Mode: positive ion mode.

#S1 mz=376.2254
- major (30-100%): 86.0950 / 185.1641 [C10H21N2O+ loss of C10H9NO3] / 213.1591 [C11H21N2O2+ loss of C9H9NO2] / 245.1313 [C19H17+ loss of CH13N3O4]
- moderate (5-30%): 120.0796 [C8H10N+] / 187.1407 / 193.0551 / 211.1447 [C11H19N2O2+ loss of C9H11NO2] / 214.1631 / 217.1347 / 263.1346 / 265.1568 / 279.1696 [C15H23N2O3+ loss of C5H7NO] / 299.0928 / 300.0960 / 357.1307 / 364.1500 / 374.1667 / 376.2286
- minor (0-5%): 116.0689 / 162.0863 [C5H12N3O3+] / 359.1563
Identity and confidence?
C20H30N3O4+; most likely C20H29N3O4 as [M+H]+. No structure assigned. A better scan would help confirm this. RT 2.9 min.
Chance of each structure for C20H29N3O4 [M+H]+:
0.15 Phe-Pro-Ile, CCC(C)C(NC(=O)C1CCCN1C(=O)C(N)Cc1ccccc1)C(=O)O
0.07 Leu-Phe-Pro, CC(C)CC(N)C(=O)NC(Cc1ccccc1)C(=O)N1CCCC1C(=O)O
0.04 Ile-Phe-Pro, CCC(C)C(N)C(=O)NC(Cc1ccccc1)C(=O)N1CCCC1C(=O)O
0.74 other

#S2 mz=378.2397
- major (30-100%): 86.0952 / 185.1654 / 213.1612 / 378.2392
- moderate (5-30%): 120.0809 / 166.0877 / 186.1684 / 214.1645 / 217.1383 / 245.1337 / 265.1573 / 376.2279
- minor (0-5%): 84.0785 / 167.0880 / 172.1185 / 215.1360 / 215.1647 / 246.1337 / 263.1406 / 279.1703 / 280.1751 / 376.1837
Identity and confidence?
Tentative composition C20H32N3O4+. A better scan would help confirm this. RT 3.0 min.

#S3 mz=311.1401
- major (30-100%): 120.0797 [C8H10N+ loss of C10H9NO3] / 136.0748 [C8H10NO+ loss of C10H9NO2] / 311.1393 [precursor]
- moderate (5-30%): 86.0951 / 107.0473 / 114.0416 / 125.0975 / 147.1139 / 159.0920 [C10H11N2+ loss of C8H8O3] / 174.0756 / 177.1016 [C10H13N2O+ loss of C8H6O2] / 186.0713 / 188.0676 / 205.0990 / 235.1265 / 238.1252 / 239.1221 / 260.1931 / 266.1266 / 283.1427 [C17H19N2O2+ loss of CO] / 293.2325 / 309.1955
Which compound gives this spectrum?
C18H19N2O3+; most likely C18H18N2O3 as [M+H]+. No structure assigned. Likely class: Carboxylic acids and derivatives. RT 3.0 min.
Chance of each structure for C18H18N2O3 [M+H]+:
0.38 cyclo(L-Tyr-Phe), O=C1NC(Cc2ccc(O)cc2)C(=O)NC1Cc1ccccc1
0.62 other

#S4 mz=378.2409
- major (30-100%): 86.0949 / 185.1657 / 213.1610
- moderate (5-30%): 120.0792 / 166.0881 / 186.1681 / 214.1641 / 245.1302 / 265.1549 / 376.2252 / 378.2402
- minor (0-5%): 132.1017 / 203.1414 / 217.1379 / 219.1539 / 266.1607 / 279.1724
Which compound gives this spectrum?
Tentative composition C20H32N3O4+. A better scan would help confirm this. RT 3.0 min.

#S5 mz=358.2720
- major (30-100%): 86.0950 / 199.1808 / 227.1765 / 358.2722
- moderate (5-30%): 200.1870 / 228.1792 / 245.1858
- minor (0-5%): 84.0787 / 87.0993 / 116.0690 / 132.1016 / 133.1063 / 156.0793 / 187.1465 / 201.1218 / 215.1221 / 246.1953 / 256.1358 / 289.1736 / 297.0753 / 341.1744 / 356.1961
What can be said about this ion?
Ion formula C18H36N3O4+; adduct and structure open. A better scan would help confirm this. RT 3.0 min.

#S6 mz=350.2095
- major (30-100%): 86.0946 / 120.0803 [C8H10N+] / 157.1337 [C8H17N2O+ loss of C10H11NO3] / 166.0862 [C9H12NO2+ loss of C9H16N2O2] / 185.1285 [C9H17N2O2+ loss of C9H11NO2] / 350.2081 [precursor]
- moderate (5-30%): 84.0794 / 102.0547 [C4H8NO2+] / 110.0730 / 129.1015 [C6H13N2O+] / 144.0788 / 158.1377 / 186.1351 / 191.1152 / 201.1245 / 218.1208 / 235.1349 [C17H17N+•] / 290.1742 [C17H24NO3+ loss of CH4N2O] / 321.1349 / 330.1862 / 344.2111 / 348.2195
Annotation?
C18H28N3O4+; most likely C18H27N3O4 as [M+H]+. No structure assigned. RT 3.0 min.
Chance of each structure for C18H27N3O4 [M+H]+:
0.14 Leu-Ala-Phe, CC(C)CC(N)C(=O)NC(C)C(=O)NC(Cc1ccccc1)C(=O)O
0.11 Ala-Leu-Phe, CC(C)CC(NC(=O)C(C)N)C(=O)NC(Cc1ccccc1)C(=O)O
0.11 Ala-Ile-Phe, CCC(C)C(NC(=O)C(C)N)C(=O)NC(Cc1ccccc1)C(=O)O
0.08 Ile-Ala-Phe, CCC(C)C(N)C(=O)NC(C)C(=O)NC(Cc1ccccc1)C(=O)O
0.56 other

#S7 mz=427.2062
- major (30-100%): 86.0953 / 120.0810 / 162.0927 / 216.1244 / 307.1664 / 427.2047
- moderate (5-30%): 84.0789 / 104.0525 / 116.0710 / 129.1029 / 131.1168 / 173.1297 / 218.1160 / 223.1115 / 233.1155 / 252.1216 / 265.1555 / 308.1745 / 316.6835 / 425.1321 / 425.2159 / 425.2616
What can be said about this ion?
Small ions: 129.1029 C6H13N2O+, 120.0810 C8H10N+, 116.0710 C5H10NO2+. Commonly read as 120.0810 (phenylalanine immonium), though other structures fit. RT 3.0 min.

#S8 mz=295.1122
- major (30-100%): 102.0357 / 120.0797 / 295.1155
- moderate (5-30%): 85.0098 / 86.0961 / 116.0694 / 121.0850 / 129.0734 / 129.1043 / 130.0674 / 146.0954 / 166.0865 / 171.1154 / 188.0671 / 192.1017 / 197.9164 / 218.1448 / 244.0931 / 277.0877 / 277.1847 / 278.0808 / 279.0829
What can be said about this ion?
Small ions: 86.0961 C5H12N+. Commonly read as 86.0961 (leucine or isoleucine immonium), though other structures fit. RT 3.0 min.

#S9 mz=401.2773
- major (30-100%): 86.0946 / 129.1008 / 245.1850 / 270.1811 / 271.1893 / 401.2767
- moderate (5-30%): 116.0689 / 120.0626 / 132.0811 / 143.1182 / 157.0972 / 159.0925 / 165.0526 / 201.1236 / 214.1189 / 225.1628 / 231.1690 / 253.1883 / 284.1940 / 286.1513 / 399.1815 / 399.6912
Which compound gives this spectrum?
Ion formula C19H37N4O5+; adduct and structure open. A better scan would help confirm this. RT 3.0 min.

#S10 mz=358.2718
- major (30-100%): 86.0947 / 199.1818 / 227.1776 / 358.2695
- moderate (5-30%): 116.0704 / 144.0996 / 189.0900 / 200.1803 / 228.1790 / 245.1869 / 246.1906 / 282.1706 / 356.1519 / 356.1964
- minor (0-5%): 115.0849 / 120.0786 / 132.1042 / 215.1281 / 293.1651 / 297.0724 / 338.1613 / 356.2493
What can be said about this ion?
Ion formula C18H36N3O4+; adduct and structure open. A better scan would help confirm this. RT 3.0 min.

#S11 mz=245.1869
- major (30-100%): 86.0958 [C5H12N+ loss of C7H13NO3] / 245.1863 [precursor]
- moderate (5-30%): 129.0968 / 191.0977 / 199.1754 / 201.1062 / 206.0760 / 207.1619 / 210.1555 / 211.1007 / 226.1410 / 232.1765 / 238.1302
- minor (0-5%): 95.0457 / 102.0890 / 115.0738 / 146.0618 / 147.0836 / 191.0632 / 197.0557 / 209.1228 / 227.1808
Best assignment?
C12H25N2O3+; most likely C12H24N2O3 as [M+H]+. No structure assigned. RT 3.0 min.
Chance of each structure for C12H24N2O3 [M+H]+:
0.26 Leucylleucine, CC(C)CC(N)C(=O)NC(CC(C)C)C(=O)O
0.09 H-Leu-Ile-OH, CCC(C)C(NC(=O)C(N)CC(C)C)C(=O)O
0.03 H-Ile-Leu-OH, CCC(C)C(N)C(=O)NC(CC(C)C)C(=O)O
0.62 other

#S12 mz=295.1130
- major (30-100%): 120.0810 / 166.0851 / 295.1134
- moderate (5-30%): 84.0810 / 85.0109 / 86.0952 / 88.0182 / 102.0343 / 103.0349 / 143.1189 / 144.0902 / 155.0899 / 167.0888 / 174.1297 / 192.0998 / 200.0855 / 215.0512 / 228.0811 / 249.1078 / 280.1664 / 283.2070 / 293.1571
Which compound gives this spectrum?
Neutral losses: CH2O2 to 249.1078. Small ions: 120.0810 C8H10N+, 102.0343 C7H4N+, 84.0810 C5H10N+. Commonly read as 120.0810 (phenylalanine immonium), 84.0810 (lysine or pipecolate immonium), though other structures fit. RT 3.0 min.

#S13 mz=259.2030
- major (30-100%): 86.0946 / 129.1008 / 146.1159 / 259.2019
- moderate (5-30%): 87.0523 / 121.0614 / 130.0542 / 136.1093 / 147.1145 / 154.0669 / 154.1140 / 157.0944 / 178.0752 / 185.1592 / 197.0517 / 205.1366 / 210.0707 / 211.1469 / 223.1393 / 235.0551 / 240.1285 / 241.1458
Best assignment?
Tentative composition C13H27N2O3+. A better scan would help confirm this. Much of the strong signal is not assigned to this ion. RT 3.0 min.

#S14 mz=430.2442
- major (30-100%): 216.1236 [C10H18NO4+] / 430.2433 [precursor]
- moderate (5-30%): 86.0941 / 110.0683 / 116.0689 / 120.0805 [C8H10N+] / 123.1149 / 129.1039 / 130.0619 / 131.0858 [C10H11+] / 159.0749 / 173.1282 / 211.1442 / 218.1256 / 231.1132 / 257.1870 / 428.2126 / 428.2706
- minor (0-5%): 81.0673 / 90.0531 / 133.0541 / 428.1445
What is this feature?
Tentatively COC(=O)CCC(=O)OCCN1C(C)(C)CC(OC(=O)CCC(=O)OC)CC1(C)C (C21H35NO8, [M+H]+). Likely class: Carboxylic acids and derivatives. A better scan would help confirm this. RT 3.0 min.
Chance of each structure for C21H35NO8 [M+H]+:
0.63 COC(=O)CCC(=O)OCCN1C(C)(C)CC(OC(=O)CCC(=O)OC)CC1(C)C
0.37 other

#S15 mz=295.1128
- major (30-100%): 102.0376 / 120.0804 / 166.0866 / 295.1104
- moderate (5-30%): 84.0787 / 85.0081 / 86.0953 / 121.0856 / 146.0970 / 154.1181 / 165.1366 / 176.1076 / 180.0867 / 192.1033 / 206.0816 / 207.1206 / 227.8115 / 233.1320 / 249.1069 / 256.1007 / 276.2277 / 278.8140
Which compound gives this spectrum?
Tentative composition C14H19N2O3S+. A better scan would help confirm this. RT 3.0 min.

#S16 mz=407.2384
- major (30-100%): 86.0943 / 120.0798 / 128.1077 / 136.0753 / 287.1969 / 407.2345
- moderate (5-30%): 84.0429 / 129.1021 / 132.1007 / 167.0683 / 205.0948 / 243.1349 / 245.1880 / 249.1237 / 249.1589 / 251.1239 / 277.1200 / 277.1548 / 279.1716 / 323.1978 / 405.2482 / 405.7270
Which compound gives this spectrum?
Small ions: 128.1077 C7H14NO+, 120.0798 C8H10N+. Commonly read as 120.0798 (phenylalanine immonium), though other structures fit. RT 3.0 min.

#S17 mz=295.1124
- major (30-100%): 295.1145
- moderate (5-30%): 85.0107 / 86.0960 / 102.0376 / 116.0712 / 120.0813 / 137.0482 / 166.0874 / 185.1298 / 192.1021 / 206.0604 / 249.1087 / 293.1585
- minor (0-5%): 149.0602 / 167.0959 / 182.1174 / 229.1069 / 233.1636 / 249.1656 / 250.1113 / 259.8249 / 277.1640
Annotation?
Small ions: 120.0813 C8H10N+, 116.0712 C5H10NO2+, 86.0960 C5H12N+. Commonly read as 120.0813 (phenylalanine immonium), 86.0960 (leucine or isoleucine immonium), though other structures fit. RT 3.0 min.

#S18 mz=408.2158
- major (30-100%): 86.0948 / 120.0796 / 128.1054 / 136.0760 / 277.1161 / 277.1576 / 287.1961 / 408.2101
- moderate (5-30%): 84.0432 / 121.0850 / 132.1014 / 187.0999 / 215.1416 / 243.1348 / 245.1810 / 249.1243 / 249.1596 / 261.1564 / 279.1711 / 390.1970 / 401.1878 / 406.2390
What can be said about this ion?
Tentative composition C20H30N3O6+. A better scan would help confirm this. RT 3.1 min.

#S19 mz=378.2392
- major (30-100%): 86.0944 / 120.0799 [C8H10N+] / 217.1369 / 219.1495 [C13H19N2O+ loss of C7H13NO3] / 247.1449 [C14H19N2O2+ loss of C6H13NO2] / 279.1703 [C15H23N2O3+ loss of C5H9NO] / 376.2240
- moderate (5-30%): 116.0704 [C5H10NO2+] / 132.1025 [C6H14NO2+] / 148.0719 [C4H10N3O3+] / 172.1102 / 211.1450 [C11H19N2O2+ loss of C9H13NO2] / 213.1594 [C11H21N2O2+ loss of C9H11NO2] / 222.1388 / 229.1556 [C11H21N2O3+ loss of C9H11NO] / 233.1684 / 245.1317 [C19H17+ loss of CH15N3O4] / 246.1350 / 263.1396 [C14H19N2O3+ loss of C6H13NO] / 291.1927 / 358.2212 / 363.2171
What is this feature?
Ion formula C20H32N3O4+; adduct and structure open. RT 3.1 min.

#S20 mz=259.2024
- major (30-100%): 160.1327 [C8H18NO2+ loss of C5H9NO] / 259.2015 [precursor]
- moderate (5-30%): 86.0940 / 146.1155 / 185.1653 [C10H21N2O+ loss of C3H6O2] / 213.1600 [C11H21N2O2+ loss of C2H6O]
- minor (0-5%): 84.0793 / 134.0860 / 147.1202 / 158.1050 / 160.0927 / 161.1351 / 181.0894 / 204.1398 / 208.1262 / 212.1492 / 213.0647 / 223.1676 / 235.1771 / 241.1608 / 243.1249 / 250.1166
Best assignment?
C13H27N2O3+; most likely C13H26N2O3 as [M+H]+. No structure assigned. A better scan would help confirm this. RT 3.1 min.
Chance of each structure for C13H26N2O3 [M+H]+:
0.14 Leu-leu-ome, COC(=O)C(CC(C)C)NC(=O)C(N)CC(C)C
0.04 CCC(C)C(NC(=O)C(N)CC(C)C)C(=O)OC (in silico)
0.03 methyl 2-(3-isopentylureido)-3-methylpentanoate, CCC(C)C(NC(=O)NCCC(C)C)C(=O)OC
0.79 other

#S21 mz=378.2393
- major (30-100%): 86.0964 [C5H12N+] / 120.0796 [C8H10N+] / 185.1649 [C10H21N2O+ loss of C10H11NO3] / 213.1624 [C16H21+ loss of C4H11N3O4] / 217.1373 / 219.1491 [C13H19N2O+ loss of C7H13NO3] / 245.1328 [C19H17+ loss of CH15N3O4] / 247.1456 / 279.1709 [C15H23N2O3+ loss of C5H9NO] / 376.2233 / 378.2383 [precursor]
- moderate (5-30%): 116.0686 / 121.0822 / 129.1015 [C6H13N2O+] / 136.0758 [C8H10NO+] / 166.0817 [C4H12N3O4+] / 186.1676 / 229.1499 / 245.1860 [C12H25N2O3+ loss of C8H7NO] / 248.1442 [C18H18N+ loss of C2H14N2O4] / 261.1590 [C15H21N2O2+ loss of C5H11NO2] / 263.1404 [C17H17N3+•]
Which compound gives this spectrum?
C20H32N3O4+; most likely C20H31N3O4 as [M+H]+. No structure assigned. RT 3.1 min.

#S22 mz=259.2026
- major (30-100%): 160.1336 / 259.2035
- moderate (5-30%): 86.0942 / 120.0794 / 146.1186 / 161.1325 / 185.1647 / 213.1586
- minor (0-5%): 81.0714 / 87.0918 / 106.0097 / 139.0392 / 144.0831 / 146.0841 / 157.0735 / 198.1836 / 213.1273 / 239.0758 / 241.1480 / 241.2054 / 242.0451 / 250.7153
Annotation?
Ranked ion formulas (unconfirmed): C13H27N2O3+ (score 0.31, explains 46%). Small ions: 160.1336 C8H18NO2+. RT 3.1 min.

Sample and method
Species: Mus musculus
Acquired on: maXis
Study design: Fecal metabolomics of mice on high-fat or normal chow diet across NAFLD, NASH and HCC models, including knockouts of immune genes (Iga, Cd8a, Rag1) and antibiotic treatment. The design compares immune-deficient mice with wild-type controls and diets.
Material: feces
Extract: ethanol-water (9:1)
Strain: C57Bl/6
Method: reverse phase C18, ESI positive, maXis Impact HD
Health: no IgA
Treatment: normal chow diet
Antibiotics: none
Genotype: Iga knockout
Time: 11 months
Title: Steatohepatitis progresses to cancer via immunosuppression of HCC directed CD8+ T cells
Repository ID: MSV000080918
